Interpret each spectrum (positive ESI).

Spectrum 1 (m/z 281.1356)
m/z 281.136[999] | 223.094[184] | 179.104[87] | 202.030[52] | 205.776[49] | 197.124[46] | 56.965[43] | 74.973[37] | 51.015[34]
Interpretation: Tentative composition C13H22NaO5+. It comes off at 292 s.
Chance of each structure for C13H22O5 [M+Na]+: CC(C)(C)OC(=O)CC1CC(C=O)OC(C)(C)O1 0.16; not listed 0.84
Fragment ions: m/z 179.104 C9H16NaO2+; m/z 223.094 C10H16NaO4+; m/z 281.136 C13H22NaO5+ precursor

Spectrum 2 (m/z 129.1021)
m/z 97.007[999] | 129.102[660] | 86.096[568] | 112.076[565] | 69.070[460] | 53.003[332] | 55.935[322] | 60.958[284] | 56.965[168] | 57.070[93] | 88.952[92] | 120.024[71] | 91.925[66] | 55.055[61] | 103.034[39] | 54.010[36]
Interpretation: Ion C6H13N2O+, likely [M+H]+ of C6H12N2O; structure open. It comes off at 291 s.
Chance of each structure for C6H12N2O [M+H]+: piperidine-1-carboxamide, NC(=O)N1CCCCC1 0.37; 5-isocyanatopentan-1-amine, NCCCCCN=C=O 0.09; 1,3-diazocan-2-one, O=C1NCCCCCN1 0.04; 4-methyl-1,3-diazepan-2-one, CC1CCCNC(=O)N1 0.04; not listed 0.46
Fragment ions: m/z 53.003 C3HO+; m/z 55.055 C4H7+; m/z 57.070 C4H9+; m/z 69.070 C5H9+; m/z 86.096 C5H12N+; m/z 112.076 C6H10NO+; m/z 129.102 C6H13N2O+ precursor

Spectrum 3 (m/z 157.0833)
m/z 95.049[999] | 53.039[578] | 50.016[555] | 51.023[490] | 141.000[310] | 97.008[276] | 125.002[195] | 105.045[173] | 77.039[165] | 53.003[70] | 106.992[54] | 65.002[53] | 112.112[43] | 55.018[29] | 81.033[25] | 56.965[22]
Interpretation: Tentative composition C6H14NaO3+. This spectrum alone may not be enough to confirm it. It comes off at 284 s.

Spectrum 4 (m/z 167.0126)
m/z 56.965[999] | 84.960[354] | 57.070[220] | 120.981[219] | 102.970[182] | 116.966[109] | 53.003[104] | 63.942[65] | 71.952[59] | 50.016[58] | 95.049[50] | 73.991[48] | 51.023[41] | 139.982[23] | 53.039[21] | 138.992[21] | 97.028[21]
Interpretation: Likely inorganic or metal-containing ion. It comes off at 292 s.

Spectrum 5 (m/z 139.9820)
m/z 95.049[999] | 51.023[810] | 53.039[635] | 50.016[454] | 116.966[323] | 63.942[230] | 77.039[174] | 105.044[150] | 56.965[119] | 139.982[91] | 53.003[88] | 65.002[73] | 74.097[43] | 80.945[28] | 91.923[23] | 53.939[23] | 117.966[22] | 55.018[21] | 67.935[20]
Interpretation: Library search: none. No confident formula. It comes off at 292 s.

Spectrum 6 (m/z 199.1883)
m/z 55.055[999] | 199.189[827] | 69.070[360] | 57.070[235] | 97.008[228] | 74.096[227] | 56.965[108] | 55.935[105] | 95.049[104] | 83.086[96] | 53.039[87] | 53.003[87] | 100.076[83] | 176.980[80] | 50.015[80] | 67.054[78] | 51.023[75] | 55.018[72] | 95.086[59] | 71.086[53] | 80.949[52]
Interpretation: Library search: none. No confident formula. Low-mass fragments fit 74.096 C4H12N+. It comes off at 290 s.

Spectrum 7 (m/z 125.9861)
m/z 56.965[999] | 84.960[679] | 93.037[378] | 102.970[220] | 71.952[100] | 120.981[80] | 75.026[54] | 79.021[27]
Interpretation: Likely inorganic or metal-containing ion. It comes off at 292 s.

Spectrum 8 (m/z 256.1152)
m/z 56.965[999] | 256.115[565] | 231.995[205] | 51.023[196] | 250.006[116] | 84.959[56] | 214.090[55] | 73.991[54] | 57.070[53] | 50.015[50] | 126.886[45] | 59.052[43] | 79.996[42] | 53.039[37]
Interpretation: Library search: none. No confident formula. Low-mass fragments fit 57.070 C4H9+, 51.023 C4H3+. It comes off at 292 s.

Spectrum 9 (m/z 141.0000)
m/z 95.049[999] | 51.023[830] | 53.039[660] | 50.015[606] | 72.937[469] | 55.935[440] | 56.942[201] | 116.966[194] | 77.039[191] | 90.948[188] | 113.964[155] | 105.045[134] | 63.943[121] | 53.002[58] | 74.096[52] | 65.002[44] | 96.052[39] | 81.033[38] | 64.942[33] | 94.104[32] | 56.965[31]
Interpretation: Ion formula C6H5O2S+; adduct and structure open. Some main peaks are unassigned, so the spectrum may be mixed. It comes off at 289 s.

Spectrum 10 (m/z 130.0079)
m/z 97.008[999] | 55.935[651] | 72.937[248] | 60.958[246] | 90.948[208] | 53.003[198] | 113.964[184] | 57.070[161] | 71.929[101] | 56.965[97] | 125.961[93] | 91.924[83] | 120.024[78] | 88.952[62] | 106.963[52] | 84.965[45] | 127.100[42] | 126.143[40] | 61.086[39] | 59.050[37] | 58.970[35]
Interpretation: Likely inorganic or metal-containing ion. It comes off at 289 s.

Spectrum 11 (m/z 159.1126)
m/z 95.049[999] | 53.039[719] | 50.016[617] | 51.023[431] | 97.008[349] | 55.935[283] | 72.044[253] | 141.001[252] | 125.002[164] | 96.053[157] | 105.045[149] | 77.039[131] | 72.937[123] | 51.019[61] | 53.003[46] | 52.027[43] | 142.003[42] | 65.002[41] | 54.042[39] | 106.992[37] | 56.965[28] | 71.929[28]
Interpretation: Tentative composition C7H15N2O2+. It comes off at 290 s.
Fragment ions: m/z 50.016 C4H2+•; m/z 51.023 C4H3+; m/z 53.003 C3HO+; m/z 53.039 C4H5+; m/z 65.002 C4HO+; m/z 72.044 C3H6NO+; m/z 77.039 C6H5+; m/z 95.049 C6H7O+

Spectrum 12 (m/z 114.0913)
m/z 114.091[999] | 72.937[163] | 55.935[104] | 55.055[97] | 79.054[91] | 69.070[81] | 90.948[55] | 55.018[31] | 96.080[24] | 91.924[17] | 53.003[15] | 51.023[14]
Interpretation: Ion formula C6H12NO+; adduct and structure open. It comes off at 283 s.

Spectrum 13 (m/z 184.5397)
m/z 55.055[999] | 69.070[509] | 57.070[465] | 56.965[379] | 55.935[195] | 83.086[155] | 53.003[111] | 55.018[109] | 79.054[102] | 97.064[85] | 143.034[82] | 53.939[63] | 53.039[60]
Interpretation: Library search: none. No confident formula. It comes off at 287 s.

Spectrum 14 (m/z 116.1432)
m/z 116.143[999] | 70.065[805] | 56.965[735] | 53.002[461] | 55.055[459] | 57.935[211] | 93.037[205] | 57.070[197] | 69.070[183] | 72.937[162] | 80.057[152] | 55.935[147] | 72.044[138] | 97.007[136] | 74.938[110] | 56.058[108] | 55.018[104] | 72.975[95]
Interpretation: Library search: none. No confident formula. Precursor loses C3H9N to 57.070. Low-mass fragments fit 57.070 C4H9+. It comes off at 286 s.

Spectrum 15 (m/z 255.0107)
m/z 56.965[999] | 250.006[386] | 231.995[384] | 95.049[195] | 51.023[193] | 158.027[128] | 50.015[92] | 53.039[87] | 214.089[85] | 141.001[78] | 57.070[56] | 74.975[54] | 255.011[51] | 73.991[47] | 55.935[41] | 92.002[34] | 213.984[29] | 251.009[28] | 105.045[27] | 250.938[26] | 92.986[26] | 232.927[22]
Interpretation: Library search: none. No confident formula. Low-mass fragments fit 53.039 C4H5+, 51.023 C4H3+. It comes off at 287 s.

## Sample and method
Sample origin: Homo sapiens
Acquired on: Q Exactive
Material: plasma
Clinical group: first episode psychosis
Dataset: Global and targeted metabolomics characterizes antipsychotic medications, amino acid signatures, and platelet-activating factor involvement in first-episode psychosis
